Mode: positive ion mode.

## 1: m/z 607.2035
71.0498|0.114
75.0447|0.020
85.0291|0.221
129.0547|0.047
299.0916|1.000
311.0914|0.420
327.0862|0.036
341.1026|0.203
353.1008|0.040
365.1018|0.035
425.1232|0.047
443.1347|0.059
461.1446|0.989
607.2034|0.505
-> Likely embinin, COc1ccc(-c2cc(=O)c3c(O)c(C4OC(CO)C(O)C(O)C4OC4OC(C)C(O)C(O)C4O)c(OC)cc3o2)cc1 or a close isomer (C29H34O14, [M+H]+). Observed at 12.4 min.
Peaks: 607.2034 = precursor; 461.1446 = C23H25O10+; 443.1347 = C23H23O9+; 425.1232 = C23H21O8+; 341.1026 = C19H17O6+; 311.0914 = C18H15O5+; 299.0916 = C17H15O5+; 129.0547 = C6H9O3+; 85.0291 = C4H5O2+; 71.0498 = C4H7O+

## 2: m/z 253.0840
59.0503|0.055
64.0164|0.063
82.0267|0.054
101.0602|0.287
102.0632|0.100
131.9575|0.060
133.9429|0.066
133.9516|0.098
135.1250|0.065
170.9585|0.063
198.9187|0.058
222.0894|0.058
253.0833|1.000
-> The ion is C14H14NaO3+. Another ion of the same compound would help confirm this. Observed at 12.5 min.

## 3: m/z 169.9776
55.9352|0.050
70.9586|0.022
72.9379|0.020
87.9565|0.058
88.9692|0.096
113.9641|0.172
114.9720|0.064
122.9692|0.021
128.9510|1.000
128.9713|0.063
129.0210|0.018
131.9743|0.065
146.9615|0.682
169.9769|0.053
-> Likely inorganic or metal-containing ion. Observed at 12.7 min.

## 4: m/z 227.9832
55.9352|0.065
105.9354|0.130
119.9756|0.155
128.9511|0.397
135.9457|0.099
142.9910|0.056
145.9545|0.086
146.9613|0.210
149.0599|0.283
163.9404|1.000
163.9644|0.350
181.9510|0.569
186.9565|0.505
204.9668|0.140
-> Likely inorganic or metal-containing ion. Observed at 12.7 min.

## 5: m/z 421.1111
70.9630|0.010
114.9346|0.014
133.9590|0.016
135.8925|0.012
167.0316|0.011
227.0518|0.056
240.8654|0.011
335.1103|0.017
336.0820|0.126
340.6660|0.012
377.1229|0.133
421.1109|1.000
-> Likely formula C18H22O10 ([M+Na]+, ion C18H22NaO10+). Observed at 12.9 min.

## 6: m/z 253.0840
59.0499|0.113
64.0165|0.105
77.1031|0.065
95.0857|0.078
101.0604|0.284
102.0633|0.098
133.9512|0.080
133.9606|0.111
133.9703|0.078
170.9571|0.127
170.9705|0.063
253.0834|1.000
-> The ion is C14H14NaO3+. Another ion of the same compound would help confirm this. Observed at 13.1 min.

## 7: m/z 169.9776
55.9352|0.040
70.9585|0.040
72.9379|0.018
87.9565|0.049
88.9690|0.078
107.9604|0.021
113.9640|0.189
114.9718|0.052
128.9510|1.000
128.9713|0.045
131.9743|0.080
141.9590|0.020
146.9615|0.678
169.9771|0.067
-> Likely inorganic or metal-containing ion. Observed at 13.2 min.

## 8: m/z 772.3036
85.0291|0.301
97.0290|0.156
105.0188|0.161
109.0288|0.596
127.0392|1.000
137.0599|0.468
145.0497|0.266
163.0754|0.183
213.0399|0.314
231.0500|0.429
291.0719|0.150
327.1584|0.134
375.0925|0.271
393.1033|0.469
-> Ion formula probably C35H50NO18+. Observed at 13.4 min.
Peaks: 393.1033 = C15H21O12+; 375.0925 = C15H19O11+; 291.0719 = C11H15O9+; 231.0500 = C9H11O7+; 213.0399 = C9H9O6+; 163.0754 = C10H11O2+; 145.0497 = C6H9O4+; 137.0599 = C8H9O2+; 127.0392 = C6H7O3+; 109.0288 = C6H5O2+; 105.0188 = C3H5O4+; 97.0290 = C5H5O2+; 85.0291 = C4H5O2+

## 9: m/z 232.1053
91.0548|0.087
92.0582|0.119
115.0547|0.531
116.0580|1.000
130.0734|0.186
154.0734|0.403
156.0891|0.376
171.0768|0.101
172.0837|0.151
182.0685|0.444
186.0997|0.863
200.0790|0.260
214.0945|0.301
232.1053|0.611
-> The ion is C14H15O3+. What was isolated is the M+1 isotope of that ion. Observed at 13.4 min.

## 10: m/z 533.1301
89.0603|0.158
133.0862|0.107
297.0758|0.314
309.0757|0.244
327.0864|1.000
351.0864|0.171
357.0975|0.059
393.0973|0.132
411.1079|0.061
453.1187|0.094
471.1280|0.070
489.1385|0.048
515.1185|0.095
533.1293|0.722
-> Tentatively COc1ccc(-c2cc(=O)c3c(O)c(C4OC(COC(=O)CC(=O)O)C(O)C(O)C4O)c(O)cc3o2)cc1 or a related isomer (C25H24O13, [M+H]+). Observed at 13.5 min.
Peaks: 533.1293 = precursor; 515.1185 = C25H23O12+ (loss of H2O); 489.1385 = C24H25O11+ (loss of CO2); 471.1280 = C24H23O10+ (loss of CH2O3); 453.1187 = C24H21O9+ (loss of CH4O4); 411.1079 = C22H19O8+; 393.0973 = C22H17O7+; 357.0975 = C19H17O7+; 351.0864 = C20H15O6+; 327.0864 = C18H15O6+; 309.0757 = C18H13O5+; 297.0758 = C17H13O5+; 133.0862 = C6H13O3+; 89.0603 = C4H9O2+

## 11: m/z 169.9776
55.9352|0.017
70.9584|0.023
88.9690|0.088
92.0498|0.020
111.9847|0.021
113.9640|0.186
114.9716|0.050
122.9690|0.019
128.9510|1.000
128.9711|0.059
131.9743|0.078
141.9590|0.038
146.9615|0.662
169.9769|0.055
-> Likely inorganic or metal-containing ion. Observed at 13.7 min.

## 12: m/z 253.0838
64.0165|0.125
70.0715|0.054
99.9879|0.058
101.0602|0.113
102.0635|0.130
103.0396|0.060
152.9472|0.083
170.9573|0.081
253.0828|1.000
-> The ion is C14H14NaO3+. Another ion of the same compound would help confirm this. Observed at 14.0 min.

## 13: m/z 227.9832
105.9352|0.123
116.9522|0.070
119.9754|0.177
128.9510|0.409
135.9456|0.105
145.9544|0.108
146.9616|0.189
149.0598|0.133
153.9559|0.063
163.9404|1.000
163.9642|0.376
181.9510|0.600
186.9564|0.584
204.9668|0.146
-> Likely inorganic or metal-containing ion. Observed at 14.1 min.

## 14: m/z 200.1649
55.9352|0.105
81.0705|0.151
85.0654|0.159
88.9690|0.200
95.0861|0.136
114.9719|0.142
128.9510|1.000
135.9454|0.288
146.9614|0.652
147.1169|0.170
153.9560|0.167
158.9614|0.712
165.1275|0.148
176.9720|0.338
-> Ion formula probably C11H22NO2+. Some main peaks are unassigned, so the spectrum may be mixed. Observed at 14.3 min.

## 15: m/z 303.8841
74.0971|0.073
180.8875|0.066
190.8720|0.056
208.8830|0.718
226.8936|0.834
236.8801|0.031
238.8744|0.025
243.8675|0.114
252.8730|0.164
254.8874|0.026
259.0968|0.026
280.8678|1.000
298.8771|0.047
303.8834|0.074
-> Likely inorganic or metal-containing ion. Observed at 14.6 min.

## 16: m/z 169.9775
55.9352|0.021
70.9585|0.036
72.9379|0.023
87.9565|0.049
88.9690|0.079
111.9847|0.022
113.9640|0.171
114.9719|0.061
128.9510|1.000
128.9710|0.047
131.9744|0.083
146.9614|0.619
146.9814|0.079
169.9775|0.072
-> Likely inorganic or metal-containing ion. Observed at 14.7 min.

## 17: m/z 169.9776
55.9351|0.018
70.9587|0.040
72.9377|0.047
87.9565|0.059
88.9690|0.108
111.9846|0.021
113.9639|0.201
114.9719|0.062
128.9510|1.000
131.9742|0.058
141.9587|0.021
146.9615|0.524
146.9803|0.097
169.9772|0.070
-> Likely inorganic or metal-containing ion. Observed at 15.1 min.

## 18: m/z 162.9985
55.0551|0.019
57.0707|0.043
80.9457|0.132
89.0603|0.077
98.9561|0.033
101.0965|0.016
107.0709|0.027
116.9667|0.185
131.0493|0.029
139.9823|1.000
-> Likely inorganic or metal-containing ion. Observed at 15.2 min.

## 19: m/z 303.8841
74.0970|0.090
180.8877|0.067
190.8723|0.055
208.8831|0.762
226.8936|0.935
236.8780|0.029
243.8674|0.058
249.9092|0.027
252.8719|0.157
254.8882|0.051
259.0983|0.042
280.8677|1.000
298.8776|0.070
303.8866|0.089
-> Likely inorganic or metal-containing ion. Observed at 15.4 min.

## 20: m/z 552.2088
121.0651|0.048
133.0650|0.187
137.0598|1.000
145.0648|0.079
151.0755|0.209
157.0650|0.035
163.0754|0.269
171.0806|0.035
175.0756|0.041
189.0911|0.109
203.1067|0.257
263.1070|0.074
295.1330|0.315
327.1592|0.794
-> Ion formula probably C26H34NO12+. Observed at 15.5 min.
Peaks: 327.1592 = C20H23O4+; 295.1330 = C19H19O3+; 263.1070 = C18H15O2+; 203.1067 = C13H15O2+; 189.0911 = C12H13O2+; 175.0756 = C11H11O2+; 163.0754 = C10H11O2+; 151.0755 = C9H11O2+; 145.0648 = C10H9O+; 137.0598 = C8H9O2+; 133.0650 = C9H9O+; 121.0651 = C8H9O+

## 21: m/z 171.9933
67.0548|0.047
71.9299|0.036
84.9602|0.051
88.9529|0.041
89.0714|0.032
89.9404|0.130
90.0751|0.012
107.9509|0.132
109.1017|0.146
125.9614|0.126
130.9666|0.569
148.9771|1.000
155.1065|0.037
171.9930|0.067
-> Likely inorganic or metal-containing ion. Observed at 15.7 min.

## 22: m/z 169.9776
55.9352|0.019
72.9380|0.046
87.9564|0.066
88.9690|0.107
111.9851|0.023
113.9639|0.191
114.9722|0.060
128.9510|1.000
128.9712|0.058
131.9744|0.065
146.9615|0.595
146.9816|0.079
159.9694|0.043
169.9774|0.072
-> Likely inorganic or metal-containing ion. Observed at 15.8 min.

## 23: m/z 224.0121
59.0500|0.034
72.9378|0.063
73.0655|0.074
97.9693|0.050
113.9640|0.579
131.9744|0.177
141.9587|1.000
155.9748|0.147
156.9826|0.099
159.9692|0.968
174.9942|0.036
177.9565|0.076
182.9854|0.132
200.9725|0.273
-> Likely inorganic or metal-containing ion. Observed at 16.0 min.

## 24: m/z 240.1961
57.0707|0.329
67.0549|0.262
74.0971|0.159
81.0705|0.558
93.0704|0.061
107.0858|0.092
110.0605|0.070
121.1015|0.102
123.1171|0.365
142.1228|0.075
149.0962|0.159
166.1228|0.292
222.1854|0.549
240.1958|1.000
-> Tentatively the lipid FA 10:2;O amide of isobutylamine (C14H25NO2, [M+H]+). Observed at 16.0 min.
Peaks: 240.1958 = precursor; 222.1854 = C14H24NO+ (loss of H2O); 166.1228 = C10H16NO+ (loss of C4H10O); 142.1228 = C8H16NO+ (loss of C6H10O); 123.1171 = C9H15+; 121.1015 = C9H13+; 110.0605 = C6H8NO+; 107.0858 = C8H11+; 93.0704 = C7H9+; 81.0705 = C6H9+; 74.0971 = C4H12N+; 67.0549 = C5H7+; 57.0707 = C4H9+

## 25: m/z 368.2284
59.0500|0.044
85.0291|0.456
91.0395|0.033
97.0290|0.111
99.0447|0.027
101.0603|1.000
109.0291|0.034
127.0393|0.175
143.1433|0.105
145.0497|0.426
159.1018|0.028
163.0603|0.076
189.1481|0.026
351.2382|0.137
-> By mass alone: 163.0603 C6H11O5+, 145.0497 C6H9O4+, 143.1433 C9H19O+, 127.0393 C6H7O3+, 101.0603 C5H9O2+, 97.0290 C5H5O2+. Observed at 16.2 min.

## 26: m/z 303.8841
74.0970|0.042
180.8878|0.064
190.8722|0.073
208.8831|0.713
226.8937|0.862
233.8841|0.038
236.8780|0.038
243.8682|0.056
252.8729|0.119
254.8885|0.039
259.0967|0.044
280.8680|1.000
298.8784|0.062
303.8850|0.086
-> Likely inorganic or metal-containing ion. Observed at 16.3 min.

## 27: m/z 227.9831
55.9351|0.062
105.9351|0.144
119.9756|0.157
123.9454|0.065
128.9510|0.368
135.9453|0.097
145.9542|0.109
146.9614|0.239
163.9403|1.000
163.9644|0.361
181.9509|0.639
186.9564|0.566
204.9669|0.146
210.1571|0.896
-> Likely inorganic or metal-containing ion. Observed at 16.3 min.

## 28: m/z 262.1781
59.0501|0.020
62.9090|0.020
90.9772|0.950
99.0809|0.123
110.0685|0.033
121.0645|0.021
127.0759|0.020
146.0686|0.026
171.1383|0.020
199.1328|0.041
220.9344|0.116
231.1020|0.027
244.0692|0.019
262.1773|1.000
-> The ion is C14H25NNaO2+. Another ion of the same compound would help confirm this. Observed at 16.5 min.

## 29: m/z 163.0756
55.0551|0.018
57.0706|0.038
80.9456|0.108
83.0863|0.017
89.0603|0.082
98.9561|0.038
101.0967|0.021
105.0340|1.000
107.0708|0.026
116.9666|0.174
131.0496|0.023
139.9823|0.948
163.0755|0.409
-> The ion is C10H11O2+. Observed at 16.5 min.

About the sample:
Organism: Piper auritum
Instrument: Q Exactive
This injection: material: stem
Dataset: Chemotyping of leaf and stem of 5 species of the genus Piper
